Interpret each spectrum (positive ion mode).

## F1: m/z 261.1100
vs (over 50%)	125.0963 [C8H13O+], 143.1068 [C8H15O2+], 261.1079 [C13H18NaO4+ (precursor)]
s (15 to 50%)	99.0440 [C5H7O2+], 107.0855 [C8H11+], 113.0595 [C6H9O2+], 137.0596 [C8H9O2+], 171.0853, 209.0805 [C11H13O4+], 243.0318
Call: Ion formula probably C13H18NaO4+. Eluted at 1.0 min.
Chance of each structure for C13H18O4 [M+Na]+: propyl dihydroferulate, CCCOC(=O)CCc1ccc(O)c(OC)c1 0.13 | 5-hydroxy-1-(4-hydroxy-3-methoxyphenyl)hexan-3-one, COc1cc(CCC(=O)CC(C)O)ccc1O 0.05 | 6-(4-hydroxy-3-methoxyphenyl)hexanoic acid, COc1cc(CCCCCC(=O)O)ccc1O 0.04 | not listed 0.78

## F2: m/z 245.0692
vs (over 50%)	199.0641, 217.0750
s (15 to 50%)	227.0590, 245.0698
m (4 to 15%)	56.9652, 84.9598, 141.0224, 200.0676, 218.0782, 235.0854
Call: Reads as metal adduct ion. Eluted at 1.0 min.

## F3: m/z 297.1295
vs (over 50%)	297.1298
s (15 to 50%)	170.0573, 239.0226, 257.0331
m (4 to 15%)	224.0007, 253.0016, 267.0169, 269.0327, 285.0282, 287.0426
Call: Ion formula probably C13H22NaO6+. Another ion of the same compound would help confirm this. Eluted at 1.0 min.

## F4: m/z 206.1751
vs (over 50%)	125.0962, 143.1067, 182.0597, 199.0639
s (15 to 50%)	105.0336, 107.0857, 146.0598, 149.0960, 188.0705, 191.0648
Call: C10H24NO3+; most likely C10H20O3 as [M+NH4]+. No structure assigned. Much of the strong signal is not assigned to this ion. Eluted at 1.0 min.

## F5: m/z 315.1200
vs (over 50%)	149.0598 [C9H9O2+]
s (15 to 50%)	105.0335 [C7H5O+]
m (4 to 15%)	150.0631
Call: [M+H]+ of C18H18O5; best candidate, uncertain: Diethylene glycol dibenzoate, O=C(OCCOCCOC(=O)c1ccccc1)c1ccccc1. A better scan would help confirm this. Eluted at 1.0 min.
Chance of each structure for C18H18O5 [M+H]+: Diethylene glycol dibenzoate, O=C(OCCOCCOC(=O)c1ccccc1)c1ccccc1 0.65 | not listed 0.35

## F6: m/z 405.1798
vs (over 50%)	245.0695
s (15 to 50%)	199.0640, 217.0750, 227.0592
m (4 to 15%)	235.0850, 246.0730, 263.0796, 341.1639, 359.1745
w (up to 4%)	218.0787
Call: Candidate ion formulas, none certain: C16H29N4O6S+, score 0.18. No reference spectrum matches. Eluted at 1.0 min.

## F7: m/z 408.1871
vs (over 50%)	167.0704 [C9H11O3+]
s (15 to 50%)	211.0968 [C11H15O4+]
m (4 to 15%)	168.0735, 193.0859 [C11H13O3+], 229.1069 [C11H17O5+]
w (up to 4%)	183.0990, 225.1098, 249.0628
Call: [M+NH4]+ of C17H26O10; a weak lead is COc1cc(CC(O)CO)cc(OC)c1OC1OC(CO)C(O)C(O)C1O or something close to it. Eluted at 1.0 min.
Chance of each structure for C17H26O10 [M+NH4]+: COc1cc(CC(O)CO)cc(OC)c1OC1OC(CO)C(O)C(O)C1O 0.53 | Todatriol glucoside, COc1cc(CC(O)COC2OC(CO)C(O)C(O)C2O)cc(O)c1OC 0.10 | COc1cc(CC(O)COC2OC(CO)C(O)C(O)C2O)cc(OC)c1O 0.06 | not listed 0.31

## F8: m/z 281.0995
vs (over 50%)	281.0994 [C10H13N6O4+ (precursor)]
m (4 to 15%)	125.0957, 171.0854, 199.0640
w (up to 4%)	69.0337 [C4H5O+], 87.0439 [C4H7O2+], 107.0854, 137.0595, 143.1063, 217.0749
Call: C10H13N6O4+; most likely C10H12N6O4 as [M+H]+. No structure assigned. A better scan would help confirm this. Eluted at 1.0 min.
Chance of each structure for C10H12N6O4 [M+H]+: 3-hydroxy-2-(7H-purin-6-ylcarbamoylamino)butanoic acid, CC(O)C(NC(=O)Nc1ncnc2nc[nH]c12)C(=O)O 0.25 | 5-(6-aminopurin-9-yl)-3,4-dihydroxyoxolane-2-carboxamide, NC(=O)C1OC(n2cnc3c(N)ncnc32)C(O)C1O 0.04 | 3-hydroxy-2-(7H-purin-2-ylcarbamoylamino)butanoic acid, CC(O)C(NC(=O)Nc1ncc2[nH]cnc2n1)C(=O)O 0.03 | not listed 0.68

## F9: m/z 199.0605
vs (over 50%)	95.0492 [C6H7O+], 140.0468 [C7H8O3+•], 171.0856
s (15 to 50%)	74.0968, 99.0805 [C6H11O+], 109.0649 [C7H9O+], 123.0440 [C7H7O2+], 128.9508, 153.0912, 181.0859
Call: [M+H]+ of C9H10O5; a weak lead is Syringic acid, COc1cc(C(=O)O)cc(OC)c1O or something close to it. Class: Benzene and substituted derivatives. Eluted at 1.0 min.
Chance of each structure for C9H10O5 [M+H]+: Syringic acid, COc1cc(C(=O)O)cc(OC)c1O 0.25 | 3-Hydroxy-4,5-dimethoxybenzoic acid, COc1cc(C(=O)O)cc(O)c1OC 0.16 | not listed 0.59

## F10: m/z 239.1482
vs (over 50%)	89.0598 [C4H9O2+]
s (15 to 50%)	105.0335 [C7H5O+], 133.0859 [C6H13O3+], 163.0755
m (4 to 15%)	59.0496 [C3H7O+], 90.0632, 199.0643, 217.0750, 239.1493 [C10H23O6+ (precursor)]
w (up to 4%)	177.1117
Call: Likely pentaethylene glycol, OCCOCCOCCOCCOCCO or a close isomer (C10H22O6, [M+H]+). Class: Organooxygen compounds. Eluted at 1.0 min.
Chance of each structure for C10H22O6 [M+H]+: pentaethylene glycol, OCCOCCOCCOCCOCCO 0.45 | not listed 0.55

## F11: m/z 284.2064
vs (over 50%)	89.0598 [C4H9O2+], 133.0859 [C6H13O3+], 239.1490 [C10H23O6+]
m (4 to 15%)	134.0891, 151.0966 [C6H15O4+], 177.1121, 195.1231 [C8H19O5+], 240.1525
w (up to 4%)	90.0631
Call: [M+NH4]+ of C12H26O6; best candidate, uncertain: 3,6,9,12,15-Pentaoxaheptadecan-1-ol, CCOCCOCCOCCOCCOCCO. Class: Organooxygen compounds. Eluted at 1.0 min.
Chance of each structure for C12H26O6 [M+NH4]+: 3,6,9,12,15-Pentaoxaheptadecan-1-ol, CCOCCOCCOCCOCCOCCO 0.55 | not listed 0.45

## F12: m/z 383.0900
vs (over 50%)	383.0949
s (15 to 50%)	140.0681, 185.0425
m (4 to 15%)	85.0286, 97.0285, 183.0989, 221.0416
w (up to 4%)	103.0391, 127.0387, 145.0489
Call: Fragments with one fitting formula: 103.0391 C4H7O3+, 85.0286 C4H5O2+. No confident formula. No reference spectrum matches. Eluted at 1.1 min.

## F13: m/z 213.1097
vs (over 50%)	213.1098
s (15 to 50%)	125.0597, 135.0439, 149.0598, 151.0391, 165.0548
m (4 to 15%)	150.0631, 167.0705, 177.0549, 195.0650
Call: Ion formula probably C9H18NaO4+. The call may need more than this one scan. Eluted at 1.1 min.

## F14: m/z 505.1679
vs (over 50%)	505.1682 [C23H30NaO11+ (precursor)]
s (15 to 50%)	175.0363 [C8H8NaO3+]
m (4 to 15%)	140.0681
w (up to 4%)	55.9011, 69.0958, 229.8331
Call: C23H30NaO11+; most likely C23H30O11 as [M+Na]+. No structure assigned. A better scan would help confirm this. Eluted at 1.1 min.

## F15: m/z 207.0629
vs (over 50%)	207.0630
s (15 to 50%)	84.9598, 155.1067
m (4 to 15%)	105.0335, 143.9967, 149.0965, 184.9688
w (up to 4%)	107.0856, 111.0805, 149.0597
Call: Composition C9H12NaO4+; not identified further. Another ion of the same compound would help confirm this. Eluted at 1.1 min.

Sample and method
Source: Homo sapiens
Instrument: Q Exactive
Study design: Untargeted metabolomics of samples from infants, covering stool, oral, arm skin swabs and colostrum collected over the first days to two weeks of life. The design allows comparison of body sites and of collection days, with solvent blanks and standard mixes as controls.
This injection: method: C18 reverse phase, positive ESI, Q Exactive; material: arm skin swab; extract: ethanol-water (9:1); time: day 7
